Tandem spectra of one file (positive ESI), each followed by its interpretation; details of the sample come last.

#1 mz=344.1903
- 71.0859 24% C5H11+
- 81.0700 47% C6H9+
- 88.0393 33% C3H6NO2+
- 95.0855 42% C7H11+
- 105.0336 28% C7H5O+
- 109.1010 23% C8H13+
- 155.1433 47% C10H19O+ (loss of C7H11NO3S)
- 163.0754 41% C10H11O2+ (loss of C7H19NO2S)
- 187.0366 38%
- 222.1855 93% C14H24NO+ (loss of C3H6O3S)
- 223.1693 42% C14H23O2+ (loss of C3H7NO2S)
- 239.1465 100% C14H23OS+ (loss of C3H7NO3)
- 240.1957 34% C14H26NO2+ (loss of C3H4O2S)
- 344.1891 79% C17H30NO4S+ (precursor)
Annotation: Ion C17H30NO4S+, likely [M+H]+ of C17H29NO4S; structure open. Class: Carboxylic acids and derivatives. Estimated probability 0.75. Elutes at 4.2 min.

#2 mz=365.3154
- 70.0655 39% C4H8N+
- 72.0811 100% C4H10N+
- 81.0699 15% C6H9+
- 91.0542 11% C7H7+
- 93.0699 12% C7H9+
- 95.0857 12% C7H11+
- 98.9841 11%
- 119.0855 11% C9H11+
- 259.2058 17%
- 330.2789 36% C22H36NO+ (loss of H2O + NH3)
- 347.3058 41% C22H39N2O+ (loss of H2O)
- 348.2864 30%
- 349.2932 13%
- 365.3163 75% C22H41N2O2+ (precursor)
Annotation: Tentative composition C22H41N2O2+. Estimated probability 0.83. Elutes at 4.3 min.

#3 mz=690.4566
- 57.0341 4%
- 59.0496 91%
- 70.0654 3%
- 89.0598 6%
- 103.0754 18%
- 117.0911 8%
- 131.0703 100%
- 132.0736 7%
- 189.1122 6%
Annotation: Ranked ion formulas (unconfirmed): C39H64NO9+ (score 0.69, explains 90%). Top candidate: [M+H]+ of C39H63NO9. Assuming C39H64NO9+: peaks explained: 189.1122 C9H17O4+, 131.0703 C6H11O3+, 117.0911 C6H13O2+, 103.0754 C5H11O2+, 59.0496 C3H7O+. Elutes at 4.1 min.

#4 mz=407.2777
- 81.0701 28% C6H9+
- 93.0699 26% C7H9+
- 95.0855 45% C7H11+
- 107.0855 28% C8H11+
- 109.1012 21% C8H13+
- 159.1170 25% C12H15+
- 335.2366 31% C24H31O+ (loss of H8O4)
- 343.2627 22% C23H35O2+ (loss of CH2O2 + H2O)
- 353.2470 71% C24H33O2+ (loss of 3 H2O)
- 354.2504 23%
- 355.2633 100%
- 362.3060 32%
- 373.2743 53%
- 407.2791 27% C24H39O5+ (precursor)
Annotation: The ion is C24H39O5+. Class: Steroids and steroid derivatives. Estimated probability 1.00. Elutes at 4.3 min.

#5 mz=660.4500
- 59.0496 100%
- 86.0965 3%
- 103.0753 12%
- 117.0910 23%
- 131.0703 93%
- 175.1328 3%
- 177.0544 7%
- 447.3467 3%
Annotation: Ranked ion formulas (unconfirmed): C35H66NO8S+ (score 0.68, explains 89%); C38H62NO8+ (score 0.11, explains 87%). Assuming C35H66NO8S+: peaks explained: 177.0544 C10H9O3+, 131.0703 C6H11O3+, 117.0910 C6H13O2+, 103.0753 C5H11O2+, 59.0496 C3H7O+. Elutes at 4.4 min.

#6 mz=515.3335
- 69.0702 1% C5H9+
- 79.0543 1% C6H7+
- 81.0699 2% C6H9+
- 95.0853 2% C7H11+
- 109.1013 1% C8H13+
- 124.0387 1%
- 142.9381 1%
- 195.0991 14% C9H16NaO3+
- 196.1021 2%
- 286.8879 1%
- 383.2943 2% C26H39O2+ (loss of C3H9NaO4)
- 447.3477 1% C28H47O4+ (loss of CHNaO2)
- 462.9246 1%
- 515.3324 100% C29H48NaO6+ (precursor)
Annotation: Tentative composition C29H48NaO6+. Estimated probability 0.75. Elutes at 4.4 min.

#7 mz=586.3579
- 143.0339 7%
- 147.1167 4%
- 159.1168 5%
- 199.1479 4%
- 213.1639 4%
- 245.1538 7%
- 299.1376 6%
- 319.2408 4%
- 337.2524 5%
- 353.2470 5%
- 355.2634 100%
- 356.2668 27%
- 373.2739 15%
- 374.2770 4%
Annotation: Ion C30H52NO10+, likely [M+NH4]+ of C30H48O10; structure open. Some main peaks are unassigned, so the spectrum may be mixed. Elutes at 4.2 min.

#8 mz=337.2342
- 67.0546 2% C5H7+
- 81.0700 4% C6H9+
- 95.0853 2% C7H11+
- 107.0852 4% C8H11+
- 109.0646 2% C7H9O+
- 109.1010 4% C8H13+
- 119.0851 2% C9H11+
- 209.1333 7%
- 213.1274 2%
- 227.1437 4%
- 319.1897 2%
- 319.2234 25% C18H32NaO3+ (loss of H2O)
- 320.2278 6%
- 337.2341 100% C18H34NaO4+ (precursor)
Annotation: Ion C18H34NaO4+, likely [M+Na]+ of C18H34O4; structure open. A better scan would help confirm this. Estimated probability 0.90. Elutes at 4.2 min.

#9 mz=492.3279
- 60.0812 20% C3H10N+
- 81.0700 17% C6H9+
- 85.0286 100% C4H5O2+
- 95.0854 17% C7H11+
- 107.0856 16% C8H11+
- 109.1013 12% C8H13+
- 123.0441 42% C7H7O2+
- 147.1169 12% C11H15+
- 149.0599 30% C9H9O2+
- 149.0963 31% C10H13O+
- 163.0754 32% C10H11O2+
- 189.1277 21% C13H17O+
- 331.2263 21% C21H31O3+ (loss of C7H15NO3)
- 492.3319 72% C28H46NO6+ (precursor)
Annotation: Ion C28H46NO6+, likely [M+H]+ of C28H45NO6; structure open. Class: Fatty Acyls. Estimated probability 0.85. Elutes at 4.4 min.
Possible structures for C28H45NO6 [M+H]+ (probability): 0.18 C[N+](C)(C)CC(CC(=O)[O-])OC(=O)CCCCCC=CCCCCCCCc1cc(O)cc(O)c1 (in silico); 0.82 none of these

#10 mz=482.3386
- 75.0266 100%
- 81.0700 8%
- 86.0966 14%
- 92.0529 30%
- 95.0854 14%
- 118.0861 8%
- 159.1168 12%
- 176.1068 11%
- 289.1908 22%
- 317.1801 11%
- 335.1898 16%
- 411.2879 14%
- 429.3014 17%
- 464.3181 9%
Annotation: Low-mass fragments fit 159.1168 C12H15+, 118.0861 C5H12NO2+, 95.0854 C7H11+, 86.0966 C5H12N+, 81.0700 C6H9+. Elutes at 4.2 min.

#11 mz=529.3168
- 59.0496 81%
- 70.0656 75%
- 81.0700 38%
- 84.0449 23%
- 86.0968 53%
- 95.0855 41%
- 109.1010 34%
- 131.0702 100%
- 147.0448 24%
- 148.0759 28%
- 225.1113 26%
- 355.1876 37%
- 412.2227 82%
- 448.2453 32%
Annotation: Low-mass fragments fit 109.1010 C8H13+, 95.0855 C7H11+, 86.0968 C5H12N+, 84.0449 C4H6NO+, 81.0700 C6H9+, 70.0656 C4H8N+, 59.0496 C3H7O+. Often a marker: 86.0968 (leucine or isoleucine immonium), 84.0449 (glutamate or glutamine fragment), 70.0656 (proline immonium); isomers are possible. Elutes at 4.2 min.

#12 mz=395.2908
- 67.0546 24% C5H7+
- 70.0654 99% C4H8N+
- 81.0701 48% C6H9+
- 93.0700 40% C7H9+
- 95.0854 34% C7H11+
- 109.1012 24% C8H13+
- 121.1013 28% C9H13+
- 255.1739 52%
- 348.2893 47%
- 350.3055 24%
- 359.2688 56% C22H35N2O2+ (loss of 2 H2O)
- 376.2839 32%
- 377.2802 55% C22H37N2O3+ (loss of H2O)
- 395.2928 100% C22H39N2O4+ (precursor)
Annotation: Tentative composition C22H39N2O4+. A better scan would help confirm this. Estimated probability 0.76. Elutes at 4.4 min.

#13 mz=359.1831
- 81.0701 3% C6H9+
- 93.0701 3% C7H9+
- 95.0855 4% C7H11+
- 109.1010 2% C8H13+
- 121.1013 2% C9H13+
- 133.1011 2% C10H13+
- 135.1163 2% C10H15+
- 163.0752 4% C10H11O2+ (loss of C9H17NaO3)
- 294.2786 2%
- 312.2888 7%
- 313.2925 2%
- 341.1727 12% C19H26NaO4+ (loss of H2O)
- 342.1753 3%
- 359.1831 100% C19H28NaO5+ (precursor)
Annotation: Ion C19H28NaO5+, likely [M+Na]+ of C19H28O5; structure open. Estimated probability 0.88. Elutes at 4.3 min.

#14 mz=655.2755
- 70.0655 4% C4H8N+
- 81.0698 2% C6H9+
- 86.0965 10% C5H12N+
- 91.9255 2%
- 95.0856 3% C7H11+
- 120.0810 2%
- 147.0448 3% C9H7O2+
- 177.0548 4% C10H9O3+
- 238.1068 3% C12H16NO4+
- 523.2365 3% C31H31N4O4+ (loss of C5H8O4)
- 533.6982 2%
- 537.2468 3%
- 596.2636 8%
- 655.2760 100% C36H39N4O8+ (precursor)
Annotation: Tentative composition C36H39N4O8+. Estimated probability 0.76. Elutes at 4.2 min.

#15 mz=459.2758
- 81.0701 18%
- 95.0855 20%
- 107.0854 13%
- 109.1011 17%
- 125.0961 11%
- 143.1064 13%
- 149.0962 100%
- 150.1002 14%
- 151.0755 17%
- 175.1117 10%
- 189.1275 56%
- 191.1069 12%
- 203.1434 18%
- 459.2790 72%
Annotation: Low-mass fragments fit 149.0962 C10H13O+, 125.0961 C8H13O+, 109.1011 C8H13+, 107.0854 C8H11+, 95.0855 C7H11+, 81.0701 C6H9+. Ranked ion formulas (unconfirmed): C27H39O6+ (score 0.13, explains 88%). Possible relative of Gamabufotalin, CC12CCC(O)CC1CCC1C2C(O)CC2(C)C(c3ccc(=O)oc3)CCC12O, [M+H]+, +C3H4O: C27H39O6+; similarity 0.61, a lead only. Elutes at 4.4 min.

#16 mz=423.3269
- 81.0700 12% C6H9+
- 95.0854 18% C7H11+
- 107.0854 9% C8H11+
- 109.1011 19% C8H13+
- 121.1014 10% C9H13+
- 133.1015 9% C10H13+
- 149.0960 71% C10H13O+
- 175.1121 15% C12H15O+
- 189.1273 100% C13H17O+
- 190.1305 16%
- 201.1269 12% C14H17O+
- 203.1432 17% C14H19O+
- 229.1586 14% C16H21O+ (loss of C13H22O)
- 423.3241 13% C29H43O2+ (precursor)
Annotation: Tentative composition C29H43O2+. Estimated probability 0.84. Elutes at 4.5 min.

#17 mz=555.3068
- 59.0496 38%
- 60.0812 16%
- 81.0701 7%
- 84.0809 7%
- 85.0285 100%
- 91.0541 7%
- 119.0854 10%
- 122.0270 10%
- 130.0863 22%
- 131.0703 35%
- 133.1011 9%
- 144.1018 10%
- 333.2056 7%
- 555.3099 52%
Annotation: Low-mass fragments fit 133.1011 C10H13+, 131.0703 C6H11O3+, 130.0863 C6H12NO2+, 119.0854 C9H11+, 91.0541 C7H7+, 85.0285 C4H5O2+, 84.0809 C5H10N+, 81.0701 C6H9+, 60.0812 C3H10N+, 59.0496 C3H7O+. Often a marker: 85.0285 (the acylcarnitine marker); isomers are possible. Ranked ion formulas (unconfirmed): C31H43N2O7+ (score 0.25, explains 95%). Elutes at 4.3 min.

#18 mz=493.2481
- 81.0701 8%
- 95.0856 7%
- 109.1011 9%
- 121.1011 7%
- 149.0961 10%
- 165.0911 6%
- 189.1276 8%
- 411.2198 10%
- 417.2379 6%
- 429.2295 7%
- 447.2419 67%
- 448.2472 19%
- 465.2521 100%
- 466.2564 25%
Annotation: Losses from the precursor: CO to 465.2521, CH2O2 to 447.2419. Low-mass fragments fit 121.1011 C9H13+, 109.1011 C8H13+, 95.0856 C7H11+, 81.0701 C6H9+. Elutes at 4.3 min.

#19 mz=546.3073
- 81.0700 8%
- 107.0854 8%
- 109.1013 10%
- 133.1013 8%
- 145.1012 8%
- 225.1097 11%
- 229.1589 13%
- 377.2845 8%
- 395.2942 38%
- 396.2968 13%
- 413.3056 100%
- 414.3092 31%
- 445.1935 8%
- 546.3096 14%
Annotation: Tentative composition C27H48NO8S+. Elutes at 4.3 min.

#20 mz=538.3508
- 86.0966 8% C5H12N+
- 95.0857 4%
- 104.1070 100% C5H14NO+
- 105.1105 5%
- 109.1012 3%
- 125.0000 7% C2H6O4P+
- 177.0545 4% C10H9O3+
- 184.0735 6% C5H15NO4P+
- 258.1095 21% C8H21NO6P+
- 449.3339 18%
- 538.3518 5% C26H53NO8P+ (precursor)
Annotation: A weak lead: LPC 18:1;O, C26H52NO8P, [M+H]+. Estimated probability 0.61. Elutes at 4.2 min.

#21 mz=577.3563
- 69.0702 3% C5H9+
- 86.0962 4%
- 95.0856 4% C7H11+
- 107.0857 6% C8H11+
- 109.1005 4% C8H13+
- 140.9775 3%
- 147.0441 4% C9H7O2+
- 151.0119 4%
- 425.0151 4%
- 425.9079 4%
- 427.3213 7%
- 505.3347 60%
- 506.3372 20%
- 577.3560 100% C27H54NaO11+ (precursor)
Annotation: Tentative composition C27H54NaO11+. A better scan would help confirm this. Estimated probability 0.73. Elutes at 4.4 min.
Possible structures for C27H54O11 [M+Na]+ (probability): 0.32 CCCCCCCCOCCOCCOCCOCCOCCOCCOCCOCCOCCC(=O)O; 0.68 none of these

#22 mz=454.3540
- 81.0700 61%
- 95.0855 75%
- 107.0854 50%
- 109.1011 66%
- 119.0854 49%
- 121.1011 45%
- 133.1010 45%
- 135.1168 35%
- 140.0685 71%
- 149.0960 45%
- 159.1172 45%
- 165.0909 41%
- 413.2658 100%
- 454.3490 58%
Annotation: Low-mass fragments fit 159.1172 C12H15+, 135.1168 C10H15+, 133.1010 C10H13+, 121.1011 C9H13+, 119.0854 C9H11+, 109.1011 C8H13+, 107.0854 C8H11+, 95.0855 C7H11+, 81.0700 C6H9+. Elutes at 4.3 min.

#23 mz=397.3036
- 69.0703 24% C5H9+
- 70.0655 96% C4H8N+
- 74.0604 28% C3H8NO+
- 81.0700 33% C6H9+
- 86.0601 28% C4H8NO+
- 86.0966 34% C5H12N+
- 87.0918 43% C4H11N2+
- 95.0856 33% C7H11+
- 109.1014 26% C8H13+
- 239.0917 21%
- 332.2582 34% C21H34NO2+ (loss of CH7NO2)
- 361.2850 41% C22H37N2O2+ (loss of 2 H2O)
- 379.2933 89%
- 397.3056 100% C22H41N2O4+ (precursor)
Annotation: Tentative composition C22H41N2O4+. Estimated probability 0.73. Elutes at 4.1 min.

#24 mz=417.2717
- 81.0701 26% C6H9+
- 85.0286 24% C4H5O2+
- 95.0857 21% C7H11+
- 109.1013 22% C8H13+
- 118.0863 20% C5H12NO2+
- 121.1010 17% C9H13+
- 161.1326 15% C12H17+
- 167.0702 17% C9H11O3+
- 357.2784 15%
- 371.2100 25% C22H29NO4+•
- 381.3158 17%
- 389.2216 22%
- 400.3044 20%
- 417.2722 100% C24H37N2O4+ (precursor)
Annotation: Tentative composition C24H37N2O4+. This ion alone may not settle the call. Estimated probability 0.58. Elutes at 4.4 min.

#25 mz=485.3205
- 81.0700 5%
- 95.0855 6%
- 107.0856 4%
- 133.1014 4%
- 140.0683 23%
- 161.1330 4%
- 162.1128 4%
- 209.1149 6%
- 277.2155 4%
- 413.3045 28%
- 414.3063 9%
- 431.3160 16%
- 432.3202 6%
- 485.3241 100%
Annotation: Low-mass fragments fit 162.1128 C7H16NO3+, 161.1330 C12H17+, 133.1014 C10H13+, 107.0856 C8H11+, 95.0855 C7H11+, 81.0700 C6H9+. Elutes at 4.4 min.

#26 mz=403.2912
- 67.0547 4% C5H7+
- 69.0702 4% C5H9+
- 70.0655 11% C4H8N+
- 81.0701 15% C6H9+
- 83.0857 4% C6H11+
- 95.0855 14% C7H11+
- 107.0854 5% C8H11+
- 109.1012 12% C8H13+
- 121.1013 8% C9H13+
- 133.1013 5% C10H13+
- 135.1168 4% C10H15+
- 149.0960 5% C10H13O+
- 385.3409 10%
- 403.2933 100% C22H40N2NaO3+ (precursor)
Annotation: Tentative composition C22H40N2NaO3+. This ion alone may not settle the call. Estimated probability 0.71. Elutes at 4.4 min.

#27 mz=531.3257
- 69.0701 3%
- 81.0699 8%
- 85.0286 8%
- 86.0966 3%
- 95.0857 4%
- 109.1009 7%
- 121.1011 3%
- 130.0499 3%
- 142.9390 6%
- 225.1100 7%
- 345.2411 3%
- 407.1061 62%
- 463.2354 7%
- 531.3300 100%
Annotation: Low-mass fragments fit 109.1009 C8H13+, 95.0857 C7H11+, 86.0966 C5H12N+, 85.0286 C4H5O2+, 81.0699 C6H9+. Elutes at 4.2 min.

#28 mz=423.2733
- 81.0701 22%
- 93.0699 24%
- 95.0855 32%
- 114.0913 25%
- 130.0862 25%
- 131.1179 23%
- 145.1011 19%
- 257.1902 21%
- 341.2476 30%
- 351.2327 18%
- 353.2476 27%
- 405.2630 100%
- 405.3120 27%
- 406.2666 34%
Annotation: Losses from the precursor: H2O to 405.2630. Low-mass fragments fit 145.1011 C11H13+, 95.0855 C7H11+, 93.0699 C7H9+, 81.0701 C6H9+. Elutes at 4.2 min.

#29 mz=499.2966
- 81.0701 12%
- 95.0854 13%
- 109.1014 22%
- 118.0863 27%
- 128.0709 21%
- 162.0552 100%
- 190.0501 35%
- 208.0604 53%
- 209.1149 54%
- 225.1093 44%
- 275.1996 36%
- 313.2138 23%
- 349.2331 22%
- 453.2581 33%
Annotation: Low-mass fragments fit 128.0709 C6H10NO2+, 118.0863 C5H12NO2+, 109.1014 C8H13+, 95.0854 C7H11+, 81.0701 C6H9+. Elutes at 4.4 min.

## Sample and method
Organism or sample type: Mus musculus
Mass spectrometer: Q Exactive
Preparation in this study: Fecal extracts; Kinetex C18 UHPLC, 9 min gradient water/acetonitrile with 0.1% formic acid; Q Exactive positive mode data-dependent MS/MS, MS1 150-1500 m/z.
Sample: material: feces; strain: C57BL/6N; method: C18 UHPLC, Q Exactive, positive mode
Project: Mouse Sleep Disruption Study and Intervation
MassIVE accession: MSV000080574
